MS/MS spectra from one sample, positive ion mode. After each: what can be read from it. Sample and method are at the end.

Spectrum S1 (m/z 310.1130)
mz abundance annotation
57.034 3
60.045 3
60.081 7 C3H10N+
68.050 4 C4H6N+
79.054 3
85.028 100 C4H5O2+
112.039 4
121.028 13 C7H5O2+
121.065 26 C8H9O+
123.044 4 C7H7O2+
126.055 3
130.050 3
136.039 3
144.101 3
146.027 5
151.039 5 C8H7O3+
154.049 3
167.034 7 C8H7O4+
197.045 4 C9H9O5+
251.091 8
274.092 15 C11H16NO7+ (2 H2O lost)
292.102 6 C11H18NO8+ (H2O lost)
What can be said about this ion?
Tentatively N-acetylneuraminate, CC(=O)NC1C(O)CC(O)(C(=O)O)OC1C(O)C(O)CO (C11H19NO9, [M+H]+). (p = 0.59). Eluted at 3.5 min.
Possible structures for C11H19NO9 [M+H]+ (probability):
- N-acetylneuraminate, CC(=O)NC1C(O)CC(O)(C(=O)O)OC1C(O)C(O)CO, p=0.59
- Aceneuramic acid, CC(=O)NC(C(O)CC(=O)C(=O)O)C(O)C(O)C(O)CO, p=0.18
- CC(=O)NC1CC(O)(C(=O)O)OC(C(O)C(O)CO)C1O, p=0.04
- CC(=O)NC1C(O)CC(O)(C(=O)O)OC(C(O)CO)C1O, p=0.04
- other, p=0.15

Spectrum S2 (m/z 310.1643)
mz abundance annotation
60.045 5 C2H6NO+
60.081 7 C3H10N+
68.049 5 C4H6N+
85.028 100 C4H5O2+
100.021 5
103.039 5 C4H7O3+
105.000 5
112.040 6 C5H6NO2+
121.028 21 C7H5O2+
121.064 19 C8H9O+
130.050 6 C5H8NO3+
146.027 11
150.055 6 C8H8NO2+
151.039 6 C8H7O3+
167.034 15 C8H7O4+
179.033 4 C9H7O4+
182.044 4 C8H8NO4+
197.044 9 C9H9O5+
251.090 7 C13H15O5+ (C3H9N lost)
274.092 26
292.100 5
310.168 28
What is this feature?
Ion formula C16H24NO5+; adduct and structure open. This scan alone may not settle the call. (p = 0.92). Eluted at 3.5 min.

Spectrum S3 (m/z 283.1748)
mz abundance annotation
89.060 100 C4H9O2+
91.063 8
107.070 7 C4H11O3+
133.086 39 C6H13O3+
152.843 4
177.112 16 C8H17O4+
232.989 4
283.174 11 precursor
Best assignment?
[M+H]+ of C12H26O7, probably Hexaethylene glycol, OCCOCCOCCOCCOCCOCCO. (p = 0.82). Eluted at 3.5 min.
Possible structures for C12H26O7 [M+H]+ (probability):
- Hexaethylene glycol, OCCOCCOCCOCCOCCOCCO, p=0.82
- other, p=0.18

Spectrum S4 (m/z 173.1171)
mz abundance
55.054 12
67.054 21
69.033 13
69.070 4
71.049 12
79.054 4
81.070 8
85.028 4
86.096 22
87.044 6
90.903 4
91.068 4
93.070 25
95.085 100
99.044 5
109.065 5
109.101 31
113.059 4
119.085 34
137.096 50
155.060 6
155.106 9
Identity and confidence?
Neutral losses: 2 H2O to 137.096, 3 H2O to 119.085, CH2O2 + H2O to 109.101. By mass alone: 155.106 C9H15O2+, 109.101 C8H13+, 99.044 C5H7O2+, 95.085 C7H11+, 87.044 C4H7O2+, 81.070 C6H9+, 71.049 C4H7O+, 69.033 C4H5O+, 67.054 C5H7+, 55.054 C4H7+. Eluted at 3.6 min.

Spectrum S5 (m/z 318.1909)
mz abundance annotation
55.054 8 C4H7+
60.081 18 C3H10N+
69.070 4 C5H9+
83.085 27 C6H11+
84.081 18 C5H10N+
85.028 100 C4H5O2+
85.084 3
93.070 3
95.085 3
111.080 13 C7H11O+
121.064 4 C8H9O+
129.091 4
129.102 4
139.075 8 C8H11O2+
144.102 5 C7H14NO2+
157.086 17 C8H13O3+
175.096 32 C8H15O4+
259.117 13 C12H19O6+ (C3H9N lost)
318.190 84 precursor
Annotation?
Tentatively the lipid CAR 8:1;O2 (C15H27NO6, [M+H]+). (p = 0.69). Eluted at 3.6 min.

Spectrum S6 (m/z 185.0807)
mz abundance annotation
55.018 20 C3H3O+
57.935 5
58.943 8
79.054 49 C6H7+
83.049 9 C5H7O+
85.028 61 C4H5O2+
93.070 46 C7H9+ (C2H4O4 lost)
95.049 8 C6H7O+ (C3H6O3 lost)
103.054 7 C8H7+ (CH6O4 lost)
107.049 39 C7H7O+ (C2H6O3 lost)
114.956 9
115.964 8
116.972 65
117.980 82
121.065 100 C8H9O+ (CH2O2 + H2O lost)
132.967 12
133.974 6
139.075 14 C8H11O2+ (CH2O2 lost)
149.060 39 C9H9O2+ (2 H2O lost)
161.969 14
167.070 9 C9H11O3+ (H2O lost)
185.081 7 precursor
Annotation?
Ion formula C9H13O4+; adduct and structure open. This scan alone may not settle the call. (p = 0.96). Eluted at 3.7 min.

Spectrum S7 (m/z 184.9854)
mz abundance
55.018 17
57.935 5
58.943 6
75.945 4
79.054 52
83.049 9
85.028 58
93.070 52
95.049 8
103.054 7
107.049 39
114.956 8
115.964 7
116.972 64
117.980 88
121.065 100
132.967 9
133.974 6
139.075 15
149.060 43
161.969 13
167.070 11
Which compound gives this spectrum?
Reads as inorganic or metal-containing ion. This scan alone may not settle the call. (p = 0.78). Eluted at 3.7 min.

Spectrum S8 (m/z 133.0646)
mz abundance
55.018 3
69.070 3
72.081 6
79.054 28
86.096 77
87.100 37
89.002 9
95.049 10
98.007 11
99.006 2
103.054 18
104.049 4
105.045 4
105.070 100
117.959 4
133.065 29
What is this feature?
Neutral losses: CO to 105.070, CH2O to 103.054. By mass alone: 105.070 C8H9+, 103.054 C8H7+, 86.096 C5H12N+, 79.054 C6H7+, 72.081 C4H10N+. Eluted at 3.8 min.

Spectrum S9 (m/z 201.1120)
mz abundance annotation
55.018 7 C3H3O+
55.054 3
67.054 21 C5H7+
79.054 3
81.070 4
93.070 28 C7H9+
95.085 46 C7H11+
101.023 15 C4H5O3+
105.070 3
109.101 25 C8H13+ (C2H4O4 lost)
114.128 10
119.085 100 C9H11+ (CH6O4 lost)
123.080 3
128.143 12
137.096 86 C9H13O+ (CH2O2 + H2O lost)
147.080 12 C10H11O+ (3 H2O lost)
155.106 6 C9H15O2+ (CH2O2 lost)
155.976 4
165.091 12 C10H13O2+ (2 H2O lost)
177.956 3
183.101 3
201.112 46 precursor
What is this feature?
Likely formula C10H16O4 ([M+H]+, ion C10H17O4+). (p = 0.83). Eluted at 3.8 min.

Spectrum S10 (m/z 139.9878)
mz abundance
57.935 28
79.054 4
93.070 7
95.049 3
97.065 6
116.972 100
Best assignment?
Reads as inorganic or metal-containing ion. (p = 0.80). Eluted at 3.8 min.

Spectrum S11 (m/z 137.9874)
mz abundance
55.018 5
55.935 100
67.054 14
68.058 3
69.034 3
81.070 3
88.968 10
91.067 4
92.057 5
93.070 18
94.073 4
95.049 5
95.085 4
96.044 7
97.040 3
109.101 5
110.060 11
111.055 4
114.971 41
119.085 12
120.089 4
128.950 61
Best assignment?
Reads as inorganic or metal-containing ion. (p = 0.80). Eluted at 3.8 min.

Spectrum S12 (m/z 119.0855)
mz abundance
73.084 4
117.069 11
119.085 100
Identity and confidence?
Ion formula C9H11+; adduct and structure open. Possibly formed in the source. Eluted at 3.8 min.

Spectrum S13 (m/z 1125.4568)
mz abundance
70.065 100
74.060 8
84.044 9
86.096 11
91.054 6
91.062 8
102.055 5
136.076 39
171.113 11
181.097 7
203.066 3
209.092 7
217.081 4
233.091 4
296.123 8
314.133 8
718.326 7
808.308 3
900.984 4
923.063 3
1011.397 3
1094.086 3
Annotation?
By mass alone: 171.113 C8H15N2O2+, 136.076 C8H10NO+, 91.054 C7H7+, 86.096 C5H12N+, 84.044 C4H6NO+, 74.060 C3H8NO+, 70.065 C4H8N+. Eluted at 3.8 min.

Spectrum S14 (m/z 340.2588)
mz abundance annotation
69.070 24 C5H9+
79.054 8 C6H7+
96.081 59 C6H10N+
97.065 3 C6H9O+
113.107 24 C6H13N2+
114.091 65 C6H12NO+
209.165 48 C12H21N2O+
210.078 3
227.175 25 C12H23N2O2+
275.920 3
322.248 69 C18H32N3O2+ (H2O lost)
340.259 100 precursor
Annotation?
[M+H]+ of C18H33N3O3, probably O=C1CCCCCNC(=O)CCCCCNC(=O)CCCCCN1. Likely class: Lactams. (p = 0.75). Eluted at 3.9 min.
Possible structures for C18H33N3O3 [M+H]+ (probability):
- O=C1CCCCCNC(=O)CCCCCNC(=O)CCCCCN1, p=0.75
- other, p=0.25

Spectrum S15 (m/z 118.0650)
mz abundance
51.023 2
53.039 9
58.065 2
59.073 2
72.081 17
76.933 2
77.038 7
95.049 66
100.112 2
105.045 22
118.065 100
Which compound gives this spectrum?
Ion formula C8H8N+; adduct and structure open. Eluted at 3.9 min.

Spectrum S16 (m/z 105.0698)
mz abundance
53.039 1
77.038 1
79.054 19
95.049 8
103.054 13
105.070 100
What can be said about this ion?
Ion formula C8H9+; adduct and structure open. Eluted at 3.9 min.

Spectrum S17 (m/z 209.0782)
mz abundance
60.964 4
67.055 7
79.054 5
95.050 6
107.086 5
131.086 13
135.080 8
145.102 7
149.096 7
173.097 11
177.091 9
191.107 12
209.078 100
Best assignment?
Ion formula C9H14NaO4+; adduct and structure open. Another ion of the same compound would help confirm this. Eluted at 3.9 min.

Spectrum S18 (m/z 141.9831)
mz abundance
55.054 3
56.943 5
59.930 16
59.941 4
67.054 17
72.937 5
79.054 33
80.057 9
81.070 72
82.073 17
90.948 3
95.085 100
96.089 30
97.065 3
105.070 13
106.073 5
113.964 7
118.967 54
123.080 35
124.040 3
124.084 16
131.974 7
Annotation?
No confident match or formula. Eluted at 3.9 min.

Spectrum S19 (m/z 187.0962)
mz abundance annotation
55.934 8
60.938 7
67.054 10 C5H7+
79.054 25 C6H7+
81.070 33 C6H9+
88.022 5
95.085 64 C7H11+ (C2H4O4 lost)
101.060 5 C5H9O2+ (C4H6O2 lost)
105.070 14 C8H9+ (CH6O4 lost)
111.044 9 C6H7O2+ (C3H8O2 lost)
117.959 5
118.967 51
119.975 66
123.080 100 C8H11O+ (CH2O2 + H2O lost)
129.055 5 C6H9O3+ (C3H6O lost)
134.962 8
141.091 12 C8H13O2+ (CH2O2 lost)
141.984 5
151.075 17 C9H11O2+ (2 H2O lost)
163.964 10
169.086 7 C9H13O3+ (H2O lost)
187.097 14 precursor
What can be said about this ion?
Likely formula C9H14O4 ([M+H]+, ion C9H15O4+). (p = 0.79). Eluted at 4.0 min.

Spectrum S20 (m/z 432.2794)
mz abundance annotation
89.060 100 C4H9O2+
107.070 5 C4H11O3+
133.086 60 C6H13O3+
140.830 3
177.112 24 C8H17O4+
182.024 3
291.266 3
327.202 6 C14H31O8+
350.023 4
415.253 32 C18H39O10+ (NH3 lost)
Annotation?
[M+NH4]+ of C18H38O10, probably Nonaethylene glycol, OCCOCCOCCOCCOCCOCCOCCOCCOCCO. Likely class: Organooxygen compounds. (p = 0.87). Eluted at 4.0 min.
Possible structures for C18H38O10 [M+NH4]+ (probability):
- Nonaethylene glycol, OCCOCCOCCOCCOCCOCCOCCOCCOCCO, p=0.87
- other, p=0.13

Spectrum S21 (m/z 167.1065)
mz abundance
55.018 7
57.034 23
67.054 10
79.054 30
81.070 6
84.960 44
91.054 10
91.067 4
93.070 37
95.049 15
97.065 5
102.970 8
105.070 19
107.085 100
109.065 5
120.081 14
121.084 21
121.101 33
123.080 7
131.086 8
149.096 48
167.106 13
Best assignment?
Neutral losses: H2O to 149.096, CH2O2 to 121.101, C2H4O2 to 107.085. By mass alone: 149.096 C10H13O+, 123.080 C8H11O+, 121.101 C9H13+, 120.081 C8H10N+, 107.085 C8H11+, 105.070 C8H9+, 95.049 C6H7O+, 93.070 C7H9+, 91.054 C7H7+, 81.070 C6H9+, 79.054 C6H7+, 67.054 C5H7+, 57.034 C3H5O+, 55.018 C3H3O+. Eluted at 4.0 min.

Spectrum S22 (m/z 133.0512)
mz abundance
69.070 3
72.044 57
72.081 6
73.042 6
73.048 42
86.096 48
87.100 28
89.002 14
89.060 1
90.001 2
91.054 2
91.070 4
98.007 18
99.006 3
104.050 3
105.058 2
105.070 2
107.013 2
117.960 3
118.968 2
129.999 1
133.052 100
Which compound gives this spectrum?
By mass alone: 72.081 C4H10N+, 72.044 C3H6NO+. Eluted at 4.1 min.

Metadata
Organism or sample type: Mus musculus
MS platform: Q Exactive
Study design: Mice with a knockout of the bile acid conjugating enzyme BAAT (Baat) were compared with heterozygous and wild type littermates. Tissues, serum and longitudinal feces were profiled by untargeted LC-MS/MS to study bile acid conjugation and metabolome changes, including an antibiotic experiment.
Material: blood serum
Extract: 70% methanol
Data set: BAAT knockout mouse metabolome
